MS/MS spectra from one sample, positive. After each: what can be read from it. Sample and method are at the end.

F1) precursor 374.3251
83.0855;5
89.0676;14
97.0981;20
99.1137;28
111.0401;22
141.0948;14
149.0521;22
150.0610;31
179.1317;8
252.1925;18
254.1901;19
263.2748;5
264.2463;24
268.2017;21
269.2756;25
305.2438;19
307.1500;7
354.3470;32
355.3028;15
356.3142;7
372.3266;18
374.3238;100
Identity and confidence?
The ion is C21H44NO4+. A better scan would help confirm this. Much of the strong signal is not assigned to this ion. Retention 371 s.

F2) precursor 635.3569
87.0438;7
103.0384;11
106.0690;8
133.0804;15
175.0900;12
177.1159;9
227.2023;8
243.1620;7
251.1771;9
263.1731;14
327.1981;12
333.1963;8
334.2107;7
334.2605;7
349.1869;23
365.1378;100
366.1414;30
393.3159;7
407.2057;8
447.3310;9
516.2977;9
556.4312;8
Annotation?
Fragments with one fitting formula: 103.0384 C4H7O3+, 87.0438 C4H7O2+. Retention 373 s.

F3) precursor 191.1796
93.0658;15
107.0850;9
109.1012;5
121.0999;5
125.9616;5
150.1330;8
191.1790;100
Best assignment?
The ion is C14H23+. May be an in-source fragment. Retention 394 s.

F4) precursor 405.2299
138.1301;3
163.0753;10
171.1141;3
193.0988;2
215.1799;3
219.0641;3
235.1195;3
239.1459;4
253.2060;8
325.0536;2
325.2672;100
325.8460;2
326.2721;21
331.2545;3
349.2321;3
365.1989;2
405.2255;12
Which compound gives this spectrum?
The ion is C18H38NaO6S+. A better scan would help confirm this. Much of the strong signal is not assigned to this ion. Retention 397 s.

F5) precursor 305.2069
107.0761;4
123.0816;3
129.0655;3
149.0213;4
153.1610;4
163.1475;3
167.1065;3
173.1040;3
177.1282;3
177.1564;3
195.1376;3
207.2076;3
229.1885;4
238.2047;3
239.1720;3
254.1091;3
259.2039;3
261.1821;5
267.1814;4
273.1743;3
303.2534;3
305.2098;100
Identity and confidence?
Best ion formula, uncertain: C17H30NaO3+. This ion alone may not settle the call. Retention 399 s.

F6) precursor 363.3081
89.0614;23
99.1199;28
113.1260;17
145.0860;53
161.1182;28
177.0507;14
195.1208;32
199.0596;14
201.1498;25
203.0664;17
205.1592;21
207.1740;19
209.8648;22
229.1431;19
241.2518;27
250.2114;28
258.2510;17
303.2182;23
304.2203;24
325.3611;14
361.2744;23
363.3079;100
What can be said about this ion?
The ion is C20H43O5+. A better scan would help confirm this. Much of the strong signal is not assigned to this ion. Retention 405 s.

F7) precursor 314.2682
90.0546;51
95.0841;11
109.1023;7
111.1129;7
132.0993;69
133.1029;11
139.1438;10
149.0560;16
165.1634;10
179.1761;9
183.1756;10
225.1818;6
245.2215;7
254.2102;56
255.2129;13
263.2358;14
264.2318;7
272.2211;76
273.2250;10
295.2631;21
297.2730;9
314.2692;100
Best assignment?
Likely formula C18H35NO3 ([M+H]+, ion C18H36NO3+). A better scan would help confirm this. Estimated probability 0.82. Retention 422 s.
Peak formulas, by exact mass: m/z 90.0546 C3H8NO2+ | m/z 95.0841 C7H11+ | m/z 109.1023 C8H13+ | m/z 165.1634 C12H21+ | m/z 254.2102 C15H28NO2+ loss of C3H8O | m/z 264.2318 C17H30NO+ loss of CH6O2 | m/z 272.2211 C15H30NO3+ loss of C3H6 | m/z 314.2692 C18H36NO3+ precursor

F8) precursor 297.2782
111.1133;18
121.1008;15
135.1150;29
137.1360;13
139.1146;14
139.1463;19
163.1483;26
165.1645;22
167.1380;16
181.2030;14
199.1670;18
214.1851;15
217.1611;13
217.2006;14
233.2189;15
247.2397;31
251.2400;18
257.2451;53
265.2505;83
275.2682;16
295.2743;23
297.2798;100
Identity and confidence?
Likely formula C19H36O2 ([M+H]+, ion C19H37O2+). Much of the strong signal is not assigned to this ion. Retention 448 s.

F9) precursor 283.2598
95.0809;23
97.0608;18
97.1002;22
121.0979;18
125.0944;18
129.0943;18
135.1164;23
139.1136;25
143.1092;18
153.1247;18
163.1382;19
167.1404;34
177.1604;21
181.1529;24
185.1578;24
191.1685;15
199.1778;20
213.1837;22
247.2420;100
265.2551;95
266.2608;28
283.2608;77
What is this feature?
Fragments with one fitting formula: 97.1002 C7H13+. Retention 464 s.

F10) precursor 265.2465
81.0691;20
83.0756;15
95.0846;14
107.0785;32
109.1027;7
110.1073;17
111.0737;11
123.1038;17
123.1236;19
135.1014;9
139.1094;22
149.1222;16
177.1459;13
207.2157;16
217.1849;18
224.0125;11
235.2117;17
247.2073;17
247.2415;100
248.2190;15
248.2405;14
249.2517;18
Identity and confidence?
Precursor loses NH3 to 248.2190. Fragments with one fitting formula: 135.1014 C6H15O3+. Retention 468 s.

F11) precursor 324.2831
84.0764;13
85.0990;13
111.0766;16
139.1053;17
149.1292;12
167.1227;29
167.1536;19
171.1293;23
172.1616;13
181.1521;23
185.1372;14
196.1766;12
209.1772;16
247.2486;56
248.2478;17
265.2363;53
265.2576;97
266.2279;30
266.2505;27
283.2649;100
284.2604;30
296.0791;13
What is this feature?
Unassigned. Retention 469 s.

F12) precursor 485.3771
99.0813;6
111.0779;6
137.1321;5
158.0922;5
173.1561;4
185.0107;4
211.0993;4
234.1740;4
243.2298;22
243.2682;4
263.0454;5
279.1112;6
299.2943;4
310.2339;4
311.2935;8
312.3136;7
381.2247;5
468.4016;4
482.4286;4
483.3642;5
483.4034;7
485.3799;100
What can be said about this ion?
Fragments with one fitting formula: 137.1321 C10H17+, 99.0813 C6H11O+. Retention 481 s.

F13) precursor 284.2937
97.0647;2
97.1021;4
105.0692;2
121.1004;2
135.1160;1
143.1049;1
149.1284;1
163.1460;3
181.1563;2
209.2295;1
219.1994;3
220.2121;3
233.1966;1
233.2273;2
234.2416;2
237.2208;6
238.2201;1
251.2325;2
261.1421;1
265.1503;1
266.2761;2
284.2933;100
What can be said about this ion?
Best ion formula, uncertain: C18H38NO+. Retention 507 s.

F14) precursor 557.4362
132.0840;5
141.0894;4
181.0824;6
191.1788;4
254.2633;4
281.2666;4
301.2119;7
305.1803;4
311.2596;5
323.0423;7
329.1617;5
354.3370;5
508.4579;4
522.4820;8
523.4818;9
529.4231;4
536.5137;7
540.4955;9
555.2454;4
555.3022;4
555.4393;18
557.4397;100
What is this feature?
Best ion formula, uncertain: C30H62NaO7+. This ion alone may not settle the call. Retention 515 s.

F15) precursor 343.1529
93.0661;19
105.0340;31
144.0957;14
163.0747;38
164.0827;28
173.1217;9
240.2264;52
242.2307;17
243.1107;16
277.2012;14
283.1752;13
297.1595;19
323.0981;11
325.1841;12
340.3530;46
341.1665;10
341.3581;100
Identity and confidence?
The ion is C20H23O5+. A better scan would help confirm this. Much of the strong signal is not assigned to this ion. Retention 518 s.

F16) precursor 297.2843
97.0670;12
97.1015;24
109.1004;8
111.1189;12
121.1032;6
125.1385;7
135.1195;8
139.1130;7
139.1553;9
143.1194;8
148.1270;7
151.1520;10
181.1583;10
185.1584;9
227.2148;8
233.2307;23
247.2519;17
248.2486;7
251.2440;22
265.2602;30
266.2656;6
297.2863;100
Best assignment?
Precursor loses C2H6O to 251.2440. Fragments with one fitting formula: 97.1015 C7H13+. Retention 518 s.

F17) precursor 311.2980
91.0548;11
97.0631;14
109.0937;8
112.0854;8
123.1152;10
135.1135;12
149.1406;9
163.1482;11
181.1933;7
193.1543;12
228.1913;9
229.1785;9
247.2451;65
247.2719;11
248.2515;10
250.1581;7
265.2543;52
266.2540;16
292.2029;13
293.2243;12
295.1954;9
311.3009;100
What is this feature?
Fragments with one fitting formula: 91.0548 C7H7+. Commonly read as 91.0548 (benzyl or tropylium), though other structures fit. Retention 531 s.

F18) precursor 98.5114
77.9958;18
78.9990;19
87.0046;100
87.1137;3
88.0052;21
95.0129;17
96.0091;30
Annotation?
Not annotated. Retention 599 s.

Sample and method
Sample origin: Homo sapiens
MS platform: maXis
Preparation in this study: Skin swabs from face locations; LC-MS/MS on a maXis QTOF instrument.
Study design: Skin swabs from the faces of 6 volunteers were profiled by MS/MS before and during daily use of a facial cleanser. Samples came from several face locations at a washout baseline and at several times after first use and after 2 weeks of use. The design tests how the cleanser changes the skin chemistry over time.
Time: day 1, 4 hours after first use
Treatment: Colgate facial cleanser
Material: facial skin swab
Title: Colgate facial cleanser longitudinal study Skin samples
